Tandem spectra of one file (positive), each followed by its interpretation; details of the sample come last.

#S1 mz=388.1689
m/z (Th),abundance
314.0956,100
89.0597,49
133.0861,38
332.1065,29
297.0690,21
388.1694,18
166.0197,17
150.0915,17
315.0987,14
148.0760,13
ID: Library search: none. No formula scored well. Precursor loses C4H8 to 332.1065. Fragments with one fitting formula: 150.0915 C9H12NO+, 133.0861 C6H13O3+, 89.0597 C4H9O2+. Often a marker: 133.0861 (polyethylene glycol unit), 89.0597 (polyethylene glycol unit); isomers are possible. RT 2.3 min.

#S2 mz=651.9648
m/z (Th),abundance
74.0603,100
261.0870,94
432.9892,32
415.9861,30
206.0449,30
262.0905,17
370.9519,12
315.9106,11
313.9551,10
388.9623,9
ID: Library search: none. No formula scored well. Fragments with one fitting formula: 74.0603 C3H8NO+. RT 0.4 min.

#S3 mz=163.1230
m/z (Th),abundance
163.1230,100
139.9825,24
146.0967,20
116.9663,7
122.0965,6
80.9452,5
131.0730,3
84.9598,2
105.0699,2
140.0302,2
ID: Tentative composition C10H15N2+. RT 0.8 min.

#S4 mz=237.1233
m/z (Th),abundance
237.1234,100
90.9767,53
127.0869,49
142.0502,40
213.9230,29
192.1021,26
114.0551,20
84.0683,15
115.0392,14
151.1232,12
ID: C12H17N2O3+; most likely C12H16N2O3 as [M+H]+. No structure assigned. Likely class: Carboxylic acids and derivatives. This scan alone may not settle the call. RT 1.1 min.
Peaks: 114.0551 C5H8NO2+; 115.0392 C5H7O3+; 127.0869 C6H11N2O+; 142.0502 C6H8NO3+; 151.1232 C9H15N2+; 192.1021 C11H14NO2+; 237.1234 C12H17N2O3+ precursor

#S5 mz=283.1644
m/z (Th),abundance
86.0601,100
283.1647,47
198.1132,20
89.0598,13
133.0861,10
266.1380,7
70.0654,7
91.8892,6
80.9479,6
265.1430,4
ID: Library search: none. No formula scored well. Fragments with one fitting formula: 133.0861 C6H13O3+, 89.0598 C4H9O2+, 86.0601 C4H8NO+, 70.0654 C4H8N+. RT 2.1 min.

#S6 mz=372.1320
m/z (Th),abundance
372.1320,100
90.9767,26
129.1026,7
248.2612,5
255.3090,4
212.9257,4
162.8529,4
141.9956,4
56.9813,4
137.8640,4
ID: Composition C17H23KN3O4+; not identified further. This ion alone may not settle the call. RT 1.9 min.

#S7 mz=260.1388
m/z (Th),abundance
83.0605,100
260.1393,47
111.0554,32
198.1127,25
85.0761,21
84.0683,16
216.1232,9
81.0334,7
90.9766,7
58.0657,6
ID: Tentative composition C14H18N3O2+. RT 0.8 min.
Peaks: 58.0657 C3H8N+; 81.0334 C5H5O+; 83.0605 C4H7N2+; 85.0761 C4H9N2+; 111.0554 C5H7N2O+; 260.1393 C14H18N3O2+ precursor

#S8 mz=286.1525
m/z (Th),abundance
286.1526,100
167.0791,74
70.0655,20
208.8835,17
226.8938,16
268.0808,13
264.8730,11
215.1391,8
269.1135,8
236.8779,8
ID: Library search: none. No formula scored well. Fragments with one fitting formula: 70.0655 C4H8N+. Often a marker: 70.0655 (proline immonium); isomers are possible. RT 0.5 min.

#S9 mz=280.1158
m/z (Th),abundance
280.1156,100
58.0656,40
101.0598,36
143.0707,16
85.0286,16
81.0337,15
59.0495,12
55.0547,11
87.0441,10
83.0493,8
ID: C12H19NNaO5+; most likely C12H19NO5 as [M+Na]+. No structure assigned. This ion alone may not settle the call. RT 0.5 min.
Peaks: 55.0547 C4H7+; 58.0656 C3H8N+; 59.0495 C3H7O+; 81.0337 C5H5O+; 83.0493 C5H7O+; 85.0286 C4H5O2+; 87.0441 C4H7O2+; 101.0598 C5H9O2+; 143.0707 C7H11O3+; 280.1156 C12H19NNaO5+ precursor

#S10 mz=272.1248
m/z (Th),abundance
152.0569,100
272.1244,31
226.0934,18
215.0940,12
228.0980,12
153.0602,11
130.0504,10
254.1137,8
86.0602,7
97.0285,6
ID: Tentative composition C11H18N3O5+. This scan alone may not settle the call. RT 0.3 min.

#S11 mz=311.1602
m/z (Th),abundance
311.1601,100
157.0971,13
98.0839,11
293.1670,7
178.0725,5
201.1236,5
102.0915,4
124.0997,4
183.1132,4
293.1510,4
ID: Tentative composition C15H23N2O5+. RT 0.7 min.
Peaks: 102.0915 C5H12NO+; 157.0971 C7H13N2O2+; 183.1132 C9H15N2O2+; 201.1236 C9H17N2O3+; 311.1601 C15H23N2O5+ precursor

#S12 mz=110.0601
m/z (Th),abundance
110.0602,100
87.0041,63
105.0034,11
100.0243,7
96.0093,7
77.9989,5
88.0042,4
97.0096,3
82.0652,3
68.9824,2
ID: Tentative composition C6H8NO+. May be an in-source fragment. RT 0.3 min.

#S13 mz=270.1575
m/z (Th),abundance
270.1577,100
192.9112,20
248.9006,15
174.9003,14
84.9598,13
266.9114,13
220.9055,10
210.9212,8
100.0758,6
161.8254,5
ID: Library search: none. No formula scored well. Fragments with one fitting formula: 100.0758 C5H10NO+. RT 1.2 min.

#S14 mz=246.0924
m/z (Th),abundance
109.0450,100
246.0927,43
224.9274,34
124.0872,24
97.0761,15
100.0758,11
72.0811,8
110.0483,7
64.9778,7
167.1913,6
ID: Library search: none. No formula scored well. Fragments with one fitting formula: 124.0872 C6H10N3+, 100.0758 C5H10NO+, 97.0761 C5H9N2+, 72.0811 C4H10N+. RT 1.0 min.

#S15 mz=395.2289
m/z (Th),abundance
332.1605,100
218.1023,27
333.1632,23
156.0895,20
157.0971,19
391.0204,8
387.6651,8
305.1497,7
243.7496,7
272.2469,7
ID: Tentative composition C19H31N4O5+. This ion alone may not settle the call. RT 2.1 min.
Peaks: 157.0971 C7H13N2O2+; 218.1023 C9H16NO5+; 305.1497 C16H21N2O4+; 332.1605 C17H22N3O4+

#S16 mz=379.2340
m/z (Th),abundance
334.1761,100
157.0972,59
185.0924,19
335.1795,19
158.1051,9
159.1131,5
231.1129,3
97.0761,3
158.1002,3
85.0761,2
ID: Tentative composition C19H31N4O4+. RT 2.0 min.
Peaks: 157.0972 C7H13N2O2+; 159.1131 C7H15N2O2+; 185.0924 C8H13N2O3+; 334.1761 C17H24N3O4+

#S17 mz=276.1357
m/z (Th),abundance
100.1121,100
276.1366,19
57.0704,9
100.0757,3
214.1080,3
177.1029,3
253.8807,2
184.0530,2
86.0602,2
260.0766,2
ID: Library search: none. Tentative formulas, best first: C12H23NO4P+, score 0.45. Fragments with one fitting formula: 100.1121 C6H14N+, 57.0704 C4H9+. RT 0.5 min.

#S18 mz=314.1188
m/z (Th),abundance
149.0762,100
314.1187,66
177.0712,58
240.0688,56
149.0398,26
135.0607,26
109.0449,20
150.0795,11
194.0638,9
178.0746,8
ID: Tentative composition C18H17FNO3+. RT 2.4 min.
Peaks: 109.0449 C7H6F+; 135.0607 C9H8F+; 149.0398 C9H6FO+; 149.0762 C10H10F+; 177.0712 C11H10FO+; 314.1187 C18H17FNO3+ precursor

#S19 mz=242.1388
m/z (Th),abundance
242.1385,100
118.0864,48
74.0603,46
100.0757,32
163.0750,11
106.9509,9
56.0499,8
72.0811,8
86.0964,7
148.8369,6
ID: [M+H]+ of C12H19NO4, probably 1-(2-hydroxyethylamino)-3-(2-methoxyphenoxy)propan-2-ol, COc1ccccc1OCC(O)CNCCO. Likely class: Phenol ethers. RT 1.8 min.
Chance of each structure for C12H19NO4 [M+H]+: 0.80 1-(2-hydroxyethylamino)-3-(2-methoxyphenoxy)propan-2-ol, COc1ccccc1OCC(O)CNCCO; 0.20 not listed
Peaks: 56.0499 C3H6N+; 72.0811 C4H10N+; 74.0603 C3H8NO+; 86.0964 C5H12N+; 100.0757 C5H10NO+; 118.0864 C5H12NO2+; 163.0750 C10H11O2+; 242.1385 C12H20NO4+ precursor

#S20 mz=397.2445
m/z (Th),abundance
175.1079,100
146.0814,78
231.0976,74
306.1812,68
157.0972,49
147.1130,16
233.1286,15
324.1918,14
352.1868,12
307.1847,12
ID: Tentative composition C19H33N4O5+. RT 2.4 min.
Peaks: 146.0814 C6H12NO3+; 147.1130 C6H15N2O2+; 157.0972 C7H13N2O2+; 175.1079 C7H15N2O3+; 231.0976 C9H15N2O5+; 233.1286 C13H17N2O2+; 306.1812 C16H24N3O3+; 324.1918 C16H26N3O4+; 352.1868 C17H26N3O5+

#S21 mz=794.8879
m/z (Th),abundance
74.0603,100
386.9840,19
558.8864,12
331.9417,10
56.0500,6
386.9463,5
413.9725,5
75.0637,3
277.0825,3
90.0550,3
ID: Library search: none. No formula scored well. Fragments with one fitting formula: 74.0603 C3H8NO+, 56.0500 C3H6N+. RT 0.4 min.

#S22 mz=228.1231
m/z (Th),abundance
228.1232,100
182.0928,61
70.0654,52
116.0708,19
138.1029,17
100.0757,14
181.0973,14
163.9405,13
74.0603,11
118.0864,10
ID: Composition C11H18NO4+; not identified further. Likely class: Carboxylic acids and derivatives. RT 0.8 min.
Peaks: 70.0654 C4H8N+; 74.0603 C3H8NO+; 100.0757 C5H10NO+; 116.0708 C5H10NO2+; 118.0864 C5H12NO2+; 228.1232 C11H18NO4+ precursor

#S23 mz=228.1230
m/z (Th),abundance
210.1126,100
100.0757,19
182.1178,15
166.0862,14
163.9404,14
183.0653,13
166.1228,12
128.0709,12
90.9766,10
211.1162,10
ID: C11H18NO4+; most likely C11H17NO4 as [M+H]+. No structure assigned. RT 1.6 min.
Peaks: 100.0757 C5H10NO+; 128.0709 C6H10NO2+; 166.0862 C9H12NO2+; 166.1228 C10H16NO+; 182.1178 C10H16NO2+; 183.0653 C9H11O4+; 210.1126 C11H16NO3+

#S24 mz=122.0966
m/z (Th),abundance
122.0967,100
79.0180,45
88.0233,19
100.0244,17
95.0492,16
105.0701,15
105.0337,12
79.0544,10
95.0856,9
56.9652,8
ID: Tentative composition C8H12N+. This scan alone may not settle the call. RT 1.0 min.

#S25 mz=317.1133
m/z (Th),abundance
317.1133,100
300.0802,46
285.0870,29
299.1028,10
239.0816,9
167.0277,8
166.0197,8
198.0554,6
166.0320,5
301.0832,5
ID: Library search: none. No formula scored well. Precursor loses H2O to 299.1028, CH4O to 285.0870. RT 0.8 min.

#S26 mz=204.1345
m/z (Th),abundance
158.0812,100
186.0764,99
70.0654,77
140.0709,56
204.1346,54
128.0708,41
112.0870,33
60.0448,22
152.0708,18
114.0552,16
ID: C8H18N3O3+; most likely C8H17N3O3 as [M+H]+. No structure assigned. This scan alone may not settle the call. RT 0.3 min.
Peaks: 60.0448 C2H6NO+; 70.0654 C4H8N+; 112.0870 C5H10N3+; 114.0552 C5H8NO2+; 128.0708 C6H10NO2+; 140.0709 C7H10NO2+; 158.0812 C7H12NO3+; 204.1346 C8H18N3O3+ precursor

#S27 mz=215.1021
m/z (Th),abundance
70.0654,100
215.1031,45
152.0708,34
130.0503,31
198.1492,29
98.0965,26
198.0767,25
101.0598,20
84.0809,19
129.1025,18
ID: C9H15N2O4+; most likely C9H14N2O4 as [M+H]+. No structure assigned. This scan alone may not settle the call. RT 0.4 min.
Peaks: 70.0654 C4H8N+; 84.0809 C5H10N+; 98.0965 C6H12N+; 101.0598 C5H9O2+; 129.1025 C6H13N2O+; 130.0503 C5H8NO3+; 152.0708 C8H10NO2+; 198.0767 C9H12NO4+; 215.1031 C9H15N2O4+ precursor

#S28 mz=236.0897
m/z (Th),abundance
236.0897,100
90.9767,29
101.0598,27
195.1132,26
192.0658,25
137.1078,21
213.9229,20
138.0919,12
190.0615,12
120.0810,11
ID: Composition C10H15NNaO4+; not identified further. This ion alone may not settle the call. RT 0.5 min.

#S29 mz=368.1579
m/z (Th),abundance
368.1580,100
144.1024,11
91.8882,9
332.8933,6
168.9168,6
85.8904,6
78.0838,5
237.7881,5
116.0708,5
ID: Tentative composition C18H23N3NaO4+. This ion alone may not settle the call. RT 2.2 min.

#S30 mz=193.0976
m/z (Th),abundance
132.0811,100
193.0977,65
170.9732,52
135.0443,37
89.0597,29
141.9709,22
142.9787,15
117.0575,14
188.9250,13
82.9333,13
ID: Tentative composition C10H13N2O2+. May be an in-source fragment. RT 1.0 min.
Peaks: 117.0575 C8H7N+•; 132.0811 C9H10N+; 135.0443 C8H7O2+; 193.0977 C10H13N2O2+ precursor
